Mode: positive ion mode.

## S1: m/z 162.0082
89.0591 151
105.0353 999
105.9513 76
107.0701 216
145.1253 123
Unassigned. It comes off at 3.8 min.

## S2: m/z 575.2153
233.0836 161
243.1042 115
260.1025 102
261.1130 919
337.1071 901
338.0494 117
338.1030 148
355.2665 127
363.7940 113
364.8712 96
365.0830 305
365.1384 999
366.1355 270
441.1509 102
Tentative formulas, best first: C26H39O12S+ 0.18; C26H41O10P2+ 0.13. It comes off at 8.6 min.

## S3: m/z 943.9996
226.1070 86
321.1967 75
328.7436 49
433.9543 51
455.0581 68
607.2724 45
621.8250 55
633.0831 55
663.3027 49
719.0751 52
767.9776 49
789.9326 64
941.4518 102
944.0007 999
Neutral losses: C6H8O6 to 767.9776. It comes off at 2.1 min.

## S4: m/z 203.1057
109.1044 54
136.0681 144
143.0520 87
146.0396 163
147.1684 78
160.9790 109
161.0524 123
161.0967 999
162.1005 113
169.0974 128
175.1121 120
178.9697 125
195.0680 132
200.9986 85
Tentative composition C13H15O2+. Another ion of the same compound would help confirm this. It comes off at 6.1 min.
Assigned peaks: 175.1121 = C12H15O+ (CO lost); 161.0967 = C11H13O+ (C2H2O lost)

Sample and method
Mass spectrometer: maXis
Sample: run type: blank; method: reverse phase C18, positive ESI, maXis II
Study: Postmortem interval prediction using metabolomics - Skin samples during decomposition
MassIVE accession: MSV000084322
